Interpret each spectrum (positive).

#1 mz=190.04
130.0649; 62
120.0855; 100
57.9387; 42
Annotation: Likely inorganic or metal-containing ion. A better scan would help confirm this. (p = 0.78). RT = 13.3 min

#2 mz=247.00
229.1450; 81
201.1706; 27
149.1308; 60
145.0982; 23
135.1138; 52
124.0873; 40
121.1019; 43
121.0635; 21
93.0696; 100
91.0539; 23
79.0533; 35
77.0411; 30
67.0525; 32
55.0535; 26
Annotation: Likely inorganic or metal-containing ion. A better scan would help confirm this. (p = 0.78). RT = 13.4 min

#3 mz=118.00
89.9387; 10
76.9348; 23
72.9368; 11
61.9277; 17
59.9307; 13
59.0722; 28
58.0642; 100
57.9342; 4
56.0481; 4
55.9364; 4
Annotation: Likely inorganic or metal-containing ion. A better scan would help confirm this. (p = 0.78). RT = 13.5 min

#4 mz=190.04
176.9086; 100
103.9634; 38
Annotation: Likely inorganic or metal-containing ion. A better scan would help confirm this. (p = 0.78). RT = 13.5 min

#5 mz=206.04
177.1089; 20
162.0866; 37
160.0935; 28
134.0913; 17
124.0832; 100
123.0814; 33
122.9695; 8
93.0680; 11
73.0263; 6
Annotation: Likely inorganic or metal-containing ion. A better scan would help confirm this. (p = 0.78). RT = 13.5 min

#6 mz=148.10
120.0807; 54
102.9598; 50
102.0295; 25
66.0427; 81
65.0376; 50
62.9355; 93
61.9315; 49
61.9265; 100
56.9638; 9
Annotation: Likely inorganic or metal-containing ion. A better scan would help confirm this. (p = 0.78). RT = 13.5 min

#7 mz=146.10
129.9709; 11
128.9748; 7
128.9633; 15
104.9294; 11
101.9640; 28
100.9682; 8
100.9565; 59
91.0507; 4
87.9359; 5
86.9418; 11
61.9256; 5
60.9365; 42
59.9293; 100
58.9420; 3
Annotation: Likely inorganic or metal-containing ion. (p = 0.80). RT = 13.5 min

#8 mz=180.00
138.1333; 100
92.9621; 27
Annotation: Likely inorganic or metal-containing ion. A better scan would help confirm this. (p = 0.78). RT = 13.5 min

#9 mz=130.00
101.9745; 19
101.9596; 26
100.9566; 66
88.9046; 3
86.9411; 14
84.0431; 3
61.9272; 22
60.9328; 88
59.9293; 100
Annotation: Likely inorganic or metal-containing ion. (p = 0.80). RT = 13.6 min

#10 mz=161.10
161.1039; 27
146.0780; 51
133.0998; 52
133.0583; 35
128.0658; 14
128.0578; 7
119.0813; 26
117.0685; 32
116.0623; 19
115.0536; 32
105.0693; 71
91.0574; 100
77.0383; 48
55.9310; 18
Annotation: No formula scored well. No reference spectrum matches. RT = 13.6 min

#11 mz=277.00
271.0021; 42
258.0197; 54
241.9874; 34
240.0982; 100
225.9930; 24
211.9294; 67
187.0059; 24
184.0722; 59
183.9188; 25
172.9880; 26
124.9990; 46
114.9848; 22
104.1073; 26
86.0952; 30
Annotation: No formula scored well. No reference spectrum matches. RT = 13.7 min

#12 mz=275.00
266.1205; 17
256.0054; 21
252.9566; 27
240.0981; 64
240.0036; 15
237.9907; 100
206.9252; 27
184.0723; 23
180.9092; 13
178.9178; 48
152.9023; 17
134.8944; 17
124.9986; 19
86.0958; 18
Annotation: No formula scored well. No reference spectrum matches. RT = 13.7 min

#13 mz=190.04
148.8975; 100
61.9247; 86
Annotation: Likely inorganic or metal-containing ion. A better scan would help confirm this. (p = 0.78). RT = 13.7 min

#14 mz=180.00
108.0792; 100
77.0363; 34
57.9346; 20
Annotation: Likely inorganic or metal-containing ion. A better scan would help confirm this. (p = 0.78). RT = 13.7 min

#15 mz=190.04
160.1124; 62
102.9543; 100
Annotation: Likely inorganic or metal-containing ion. A better scan would help confirm this. (p = 0.78). RT = 13.7 min

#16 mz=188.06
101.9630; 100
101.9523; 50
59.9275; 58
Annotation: Likely inorganic or metal-containing ion. A better scan would help confirm this. (p = 0.78). RT = 13.8 min

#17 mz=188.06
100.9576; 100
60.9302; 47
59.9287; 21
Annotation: Likely inorganic or metal-containing ion. A better scan would help confirm this. (p = 0.78). RT = 13.8 min

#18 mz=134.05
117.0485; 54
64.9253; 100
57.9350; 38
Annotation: Likely inorganic or metal-containing ion. A better scan would help confirm this. (p = 0.78). RT = 13.8 min

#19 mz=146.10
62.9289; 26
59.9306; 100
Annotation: Likely inorganic or metal-containing ion. A better scan would help confirm this. (p = 0.78). RT = 13.9 min

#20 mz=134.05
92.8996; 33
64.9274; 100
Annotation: Likely inorganic or metal-containing ion. A better scan would help confirm this. (p = 0.78). RT = 14.0 min

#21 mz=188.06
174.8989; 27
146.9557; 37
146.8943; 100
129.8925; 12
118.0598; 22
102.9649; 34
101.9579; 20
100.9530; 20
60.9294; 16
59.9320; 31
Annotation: Likely inorganic or metal-containing ion. A better scan would help confirm this. (p = 0.78). RT = 14.0 min

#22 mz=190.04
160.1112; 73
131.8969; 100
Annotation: Likely inorganic or metal-containing ion. A better scan would help confirm this. (p = 0.78). RT = 14.0 min

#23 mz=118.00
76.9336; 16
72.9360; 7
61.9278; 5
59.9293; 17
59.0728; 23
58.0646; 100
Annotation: Likely inorganic or metal-containing ion. A better scan would help confirm this. (p = 0.78). RT = 14.0 min

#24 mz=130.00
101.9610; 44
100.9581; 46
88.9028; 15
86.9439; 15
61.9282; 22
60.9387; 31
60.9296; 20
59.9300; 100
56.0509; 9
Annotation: Likely inorganic or metal-containing ion. (p = 0.80). RT = 14.0 min

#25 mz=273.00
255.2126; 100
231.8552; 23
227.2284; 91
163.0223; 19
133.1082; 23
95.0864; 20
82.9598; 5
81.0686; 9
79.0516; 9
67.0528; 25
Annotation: Likely inorganic or metal-containing ion. A better scan would help confirm this. (p = 0.78). RT = 14.0 min

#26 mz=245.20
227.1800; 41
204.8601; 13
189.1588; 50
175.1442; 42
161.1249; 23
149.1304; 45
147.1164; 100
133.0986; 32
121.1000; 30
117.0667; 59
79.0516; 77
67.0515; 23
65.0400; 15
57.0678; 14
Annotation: Likely inorganic or metal-containing ion. A better scan would help confirm this. (p = 0.78). RT = 14.1 min

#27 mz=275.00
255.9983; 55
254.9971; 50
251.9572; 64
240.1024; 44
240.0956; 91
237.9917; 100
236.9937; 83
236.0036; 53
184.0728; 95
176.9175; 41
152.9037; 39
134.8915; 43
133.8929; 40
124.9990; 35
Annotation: No formula scored well. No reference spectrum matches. RT = 14.1 min

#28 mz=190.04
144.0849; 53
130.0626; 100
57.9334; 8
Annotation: Likely inorganic or metal-containing ion. A better scan would help confirm this. (p = 0.78). RT = 14.2 min

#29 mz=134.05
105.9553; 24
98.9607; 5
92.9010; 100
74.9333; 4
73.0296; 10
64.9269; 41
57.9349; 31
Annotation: Likely inorganic or metal-containing ion. (p = 0.80). RT = 14.2 min

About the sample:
Organism: Mus musculus
MS platform: ABI Sciex 5600 TripleTOF
Material: serum
Treatment: none (chow diet)
Genotype: wild type
Sample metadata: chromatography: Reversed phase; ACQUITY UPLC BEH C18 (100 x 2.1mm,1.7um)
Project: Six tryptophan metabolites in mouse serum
